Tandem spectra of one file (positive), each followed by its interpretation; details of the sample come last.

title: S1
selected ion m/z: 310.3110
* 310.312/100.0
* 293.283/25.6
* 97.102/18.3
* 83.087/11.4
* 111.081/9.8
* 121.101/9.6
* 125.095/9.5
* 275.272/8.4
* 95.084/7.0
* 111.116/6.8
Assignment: Likely the lipid FA 20:1 amide (C20H39NO, [M+H]+). Retention time: 621 s.

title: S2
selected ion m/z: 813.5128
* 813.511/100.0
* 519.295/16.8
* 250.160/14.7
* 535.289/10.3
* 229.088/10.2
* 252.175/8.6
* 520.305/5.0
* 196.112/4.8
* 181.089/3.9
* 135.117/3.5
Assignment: Best ion formula, uncertain: C45H74NaO11+. This scan alone may not settle the call. Retention time: 622 s.

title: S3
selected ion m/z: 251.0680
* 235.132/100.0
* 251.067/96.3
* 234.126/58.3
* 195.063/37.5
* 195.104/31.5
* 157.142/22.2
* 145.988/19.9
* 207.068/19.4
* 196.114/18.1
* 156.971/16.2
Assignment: Composition C14H12NaO3+; not identified further. Another ion of the same compound would help confirm this. Some main peaks are unassigned, so the spectrum may be mixed. Retention time: 625 s.

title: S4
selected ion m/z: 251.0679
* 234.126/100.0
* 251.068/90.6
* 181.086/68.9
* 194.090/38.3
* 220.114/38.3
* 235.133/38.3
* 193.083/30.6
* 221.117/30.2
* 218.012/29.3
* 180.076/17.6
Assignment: Composition C14H12NaO3+; not identified further. Another ion of the same compound would help confirm this. Some main peaks are unassigned, so the spectrum may be mixed. Retention time: 626 s.

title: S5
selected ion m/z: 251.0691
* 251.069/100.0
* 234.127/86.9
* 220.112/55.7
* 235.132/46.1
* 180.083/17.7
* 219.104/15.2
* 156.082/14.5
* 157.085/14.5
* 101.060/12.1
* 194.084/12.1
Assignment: Best ion formula, uncertain: C14H12NaO3+. Another ion of the same compound would help confirm this. Retention time: 627 s.

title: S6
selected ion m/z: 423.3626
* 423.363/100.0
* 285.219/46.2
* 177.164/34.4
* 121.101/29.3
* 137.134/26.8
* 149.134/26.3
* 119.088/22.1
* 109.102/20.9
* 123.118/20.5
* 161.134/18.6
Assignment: Composition C30H47O+; not identified further. This scan alone may not settle the call. Retention time: 630 s.

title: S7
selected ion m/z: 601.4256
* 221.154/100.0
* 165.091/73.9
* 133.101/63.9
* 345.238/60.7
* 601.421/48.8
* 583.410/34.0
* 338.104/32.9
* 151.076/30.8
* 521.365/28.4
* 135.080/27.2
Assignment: Composition C40H57O4+; not identified further. Retention time: 634 s.

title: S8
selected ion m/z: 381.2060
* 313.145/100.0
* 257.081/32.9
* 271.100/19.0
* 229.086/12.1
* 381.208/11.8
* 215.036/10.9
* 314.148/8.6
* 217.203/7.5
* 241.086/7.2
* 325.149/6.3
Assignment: Best ion formula, uncertain: C24H29O4+. Retention time: 635 s.

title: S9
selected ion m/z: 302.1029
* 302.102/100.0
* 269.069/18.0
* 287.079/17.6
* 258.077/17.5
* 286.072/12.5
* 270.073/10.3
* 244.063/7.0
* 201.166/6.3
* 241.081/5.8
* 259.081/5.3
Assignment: Best ion formula, uncertain: C16H16NO5+. Retention time: 640 s.

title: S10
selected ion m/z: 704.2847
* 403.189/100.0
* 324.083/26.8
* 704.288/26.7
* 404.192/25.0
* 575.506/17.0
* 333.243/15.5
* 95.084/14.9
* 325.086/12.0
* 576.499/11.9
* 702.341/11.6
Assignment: Tentatively C=CC(C)(C)c1cc2c(O)c3c(c(C(C)(C)C=C)c2oc1=O)OC(C)(C)CC3c1c(OC)cc(O)c2c(=O)c3ccc(OC)c(OC)c3[nH]c12 or a related isomer (C40H43NO9, [M+Na]+). Another ion of the same compound would help confirm this. (p = 0.50). Retention time: 642 s.
Peak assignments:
  324.083 = C16H15NNaO5+
  333.243 = C21H33O3+
  704.288 = precursor

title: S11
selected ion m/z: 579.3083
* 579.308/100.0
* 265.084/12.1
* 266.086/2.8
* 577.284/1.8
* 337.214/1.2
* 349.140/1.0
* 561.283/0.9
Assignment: Ranked ion formulas (unconfirmed): C31H48O8P+ 0.28. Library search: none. Retention time: 643 s.

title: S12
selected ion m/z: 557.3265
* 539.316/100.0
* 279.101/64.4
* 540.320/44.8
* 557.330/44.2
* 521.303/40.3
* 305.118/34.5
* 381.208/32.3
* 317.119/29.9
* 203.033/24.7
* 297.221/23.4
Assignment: Mass differences fit H2O to 539.316. No formula scored well. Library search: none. Retention time: 644 s.

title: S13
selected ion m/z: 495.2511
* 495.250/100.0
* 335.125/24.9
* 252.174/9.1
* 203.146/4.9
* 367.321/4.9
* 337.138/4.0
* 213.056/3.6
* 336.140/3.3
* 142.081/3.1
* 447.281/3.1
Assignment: No formula scored well. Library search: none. Retention time: 645 s.

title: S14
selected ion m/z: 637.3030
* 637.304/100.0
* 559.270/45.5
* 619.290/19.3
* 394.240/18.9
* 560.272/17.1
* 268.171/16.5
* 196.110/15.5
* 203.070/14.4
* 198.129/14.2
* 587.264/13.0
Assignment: Best ion formula, uncertain: C37H41N4O6+. Likely class: Tetrapyrroles and derivatives. (p = 0.82). Retention time: 649 s.
Structure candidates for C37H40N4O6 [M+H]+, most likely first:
  C=CC12C=C(C)C(O)(C=C3N=C(C=C4N=C(C=c5cc(C)c([nH]5)=C1)C(C)=C4C(=CCC=O)CC(=O)OC)C(CCC(=O)OC)=C3C)N2 (7%)
  C=CC12C=C(C=CCC=O)C(O)(C=C3N=C(C=C4N=C(C=c5cc(C)c([nH]5)=C1)C(C)=C4CCC(=O)OC)C(CCC(=O)OC)=C3C)N2 (4%)
  other (89%)
Peak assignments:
  196.110 = C11H16O3+•
  203.070 = C12H11O3+
  394.240 = C28H30N2+•
  559.270 = C35H35N4O3+ (C2H6O3 lost)
  587.264 = C36H35N4O4+ (CH6O2 lost)
  619.290 = C37H39N4O5+ (H2O lost)
  637.304 = precursor

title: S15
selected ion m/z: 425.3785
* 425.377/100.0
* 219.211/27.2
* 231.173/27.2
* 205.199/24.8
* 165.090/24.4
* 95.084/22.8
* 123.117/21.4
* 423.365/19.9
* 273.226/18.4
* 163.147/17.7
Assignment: Composition C30H49O+; not identified further. Retention time: 649 s.

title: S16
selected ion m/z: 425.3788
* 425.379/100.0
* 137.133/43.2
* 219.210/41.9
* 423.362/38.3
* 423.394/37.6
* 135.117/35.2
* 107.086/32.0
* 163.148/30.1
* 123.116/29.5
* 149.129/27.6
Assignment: Composition C30H49O+; not identified further. Retention time: 650 s.

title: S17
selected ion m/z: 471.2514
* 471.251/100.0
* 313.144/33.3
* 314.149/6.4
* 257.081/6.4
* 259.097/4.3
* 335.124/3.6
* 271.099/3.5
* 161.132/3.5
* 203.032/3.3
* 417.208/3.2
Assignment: Best ion formula, uncertain: C29H36NaO4+. Another ion of the same compound would help confirm this. (p = 0.75). Retention time: 653 s.
Peak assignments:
  161.132 = C12H17+
  257.081 = C15H13O4+
  259.097 = C15H15O4+
  313.144 = C19H21O4+ (C10H15Na lost)
  335.124 = C19H20NaO4+ (C10H16 lost)
  471.251 = precursor

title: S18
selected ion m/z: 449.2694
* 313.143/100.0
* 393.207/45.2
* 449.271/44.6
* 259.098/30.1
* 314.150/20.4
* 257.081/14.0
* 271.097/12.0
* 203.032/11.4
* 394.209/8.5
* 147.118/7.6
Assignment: Best ion formula, uncertain: C29H37O4+. This scan alone may not settle the call. (p = 0.81). Retention time: 653 s.
Peak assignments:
  257.081 = C15H13O4+ (C14H24 lost)
  271.097 = C16H15O4+ (C13H22 lost)
  313.143 = C19H21O4+ (C10H16 lost)
  393.207 = C25H29O4+ (C4H8 lost)
  449.271 = precursor

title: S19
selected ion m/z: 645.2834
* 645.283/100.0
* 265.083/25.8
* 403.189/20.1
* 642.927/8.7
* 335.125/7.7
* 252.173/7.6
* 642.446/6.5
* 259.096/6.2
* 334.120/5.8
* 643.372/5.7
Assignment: Likely formula C39H42O7 ([M+Na]+, ion C39H42NaO7+). This scan alone may not settle the call. (p = 0.88). Retention time: 654 s.
Peak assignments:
  252.173 = C15H24O3+•
  259.096 = C15H15O4+
  265.083 = C15H14NaO3+
  334.120 = C21H18O4+•
  335.125 = C19H20NaO4+
  645.283 = precursor

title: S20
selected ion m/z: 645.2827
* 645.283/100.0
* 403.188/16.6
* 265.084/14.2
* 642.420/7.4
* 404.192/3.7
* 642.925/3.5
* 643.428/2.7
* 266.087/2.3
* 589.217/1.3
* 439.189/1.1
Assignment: Best ion formula, uncertain: C39H42NaO7+. (p = 0.68). Retention time: 656 s.
Peak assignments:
  265.084 = C15H14NaO3+
  403.188 = C24H28NaO4+
  589.217 = C35H34NaO7+ (C4H8 lost)
  645.283 = precursor

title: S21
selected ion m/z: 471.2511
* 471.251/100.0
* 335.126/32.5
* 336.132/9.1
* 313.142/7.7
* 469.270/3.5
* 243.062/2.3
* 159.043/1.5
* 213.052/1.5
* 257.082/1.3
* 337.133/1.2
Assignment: Best ion formula, uncertain: C29H36NaO4+. Another ion of the same compound would help confirm this. (p = 0.70). Retention time: 660 s.
Peak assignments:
  213.052 = C11H10NaO3+
  243.062 = C12H12NaO4+
  335.126 = C19H20NaO4+ (C10H16 lost)
  336.132 = C19H21NaO4+•
  471.251 = precursor

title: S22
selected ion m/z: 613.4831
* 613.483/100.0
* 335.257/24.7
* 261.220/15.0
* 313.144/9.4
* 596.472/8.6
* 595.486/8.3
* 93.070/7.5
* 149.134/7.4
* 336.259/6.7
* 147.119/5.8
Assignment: Likely formula C39H64O5 ([M+H]+, ion C39H65O5+). Retention time: 664 s.

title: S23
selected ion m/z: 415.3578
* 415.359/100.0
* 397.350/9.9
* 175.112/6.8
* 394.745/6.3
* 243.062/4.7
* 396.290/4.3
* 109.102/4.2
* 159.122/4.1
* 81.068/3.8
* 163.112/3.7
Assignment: Best ion formula, uncertain: C28H47O2+. Retention time: 667 s.

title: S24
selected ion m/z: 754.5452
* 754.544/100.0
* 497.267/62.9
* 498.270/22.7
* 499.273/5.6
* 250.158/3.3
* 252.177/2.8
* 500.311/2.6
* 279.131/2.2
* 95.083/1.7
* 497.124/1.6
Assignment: Best ion formula, uncertain: C40H77NNaO10+. This scan alone may not settle the call. Retention time: 667 s.

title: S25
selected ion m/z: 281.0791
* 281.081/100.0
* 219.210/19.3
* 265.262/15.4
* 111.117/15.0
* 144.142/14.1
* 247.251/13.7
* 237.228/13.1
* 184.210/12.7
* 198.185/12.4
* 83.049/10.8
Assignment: Small ions: 111.117 C8H15+, 83.049 C5H7O+. No formula scored well. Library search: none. Retention time: 670 s.

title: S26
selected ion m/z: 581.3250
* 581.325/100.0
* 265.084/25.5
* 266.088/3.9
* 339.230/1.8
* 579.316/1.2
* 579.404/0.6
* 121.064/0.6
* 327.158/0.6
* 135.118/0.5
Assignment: Best ion formula, uncertain: C36H46NaO5+. (p = 0.68). Retention time: 673 s.
Peak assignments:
  265.084 = C15H14NaO3+
  339.230 = C21H32NaO2+
  581.325 = precursor

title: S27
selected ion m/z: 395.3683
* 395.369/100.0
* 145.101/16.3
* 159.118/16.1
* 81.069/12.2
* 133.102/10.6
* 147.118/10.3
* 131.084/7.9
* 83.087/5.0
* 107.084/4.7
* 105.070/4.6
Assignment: Composition C29H47+; not identified further. This scan alone may not settle the call. Retention time: 673 s.

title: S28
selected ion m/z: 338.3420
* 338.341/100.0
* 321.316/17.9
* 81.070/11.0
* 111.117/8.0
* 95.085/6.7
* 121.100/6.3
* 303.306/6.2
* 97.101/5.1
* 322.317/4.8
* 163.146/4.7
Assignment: Likely formula C22H43NO ([M+H]+, ion C22H44NO+). (p = 0.79). Retention time: 675 s.
Peak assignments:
  81.070 = C6H9+
  95.085 = C7H11+
  97.101 = C7H13+
  111.117 = C8H15+
  321.316 = C22H41O+ (NH3 lost)
  338.341 = precursor

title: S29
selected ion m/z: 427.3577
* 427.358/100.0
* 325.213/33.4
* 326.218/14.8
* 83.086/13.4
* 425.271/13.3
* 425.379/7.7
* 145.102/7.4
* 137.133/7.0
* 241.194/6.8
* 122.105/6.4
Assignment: Best ion formula, uncertain: C29H47O2+. Retention time: 678 s.

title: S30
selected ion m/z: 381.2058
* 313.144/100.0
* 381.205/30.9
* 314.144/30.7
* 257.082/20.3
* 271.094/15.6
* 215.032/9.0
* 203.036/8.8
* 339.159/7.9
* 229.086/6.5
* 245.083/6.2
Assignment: Best ion formula, uncertain: C24H29O4+. This scan alone may not settle the call. (p = 0.80). Retention time: 680 s.
Peak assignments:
  229.086 = C14H13O3+ (C10H16O lost)
  313.144 = C19H21O4+ (C5H8 lost)
  339.159 = C21H23O4+ (C3H6 lost)
  381.205 = precursor

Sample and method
Species: Citrus sinensis
Acquired on: maXis 4G
Preparation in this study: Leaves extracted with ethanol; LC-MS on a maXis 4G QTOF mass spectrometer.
Material: leaf
Method: maXis 4G LC-MS
Extract: ethanol
Dataset: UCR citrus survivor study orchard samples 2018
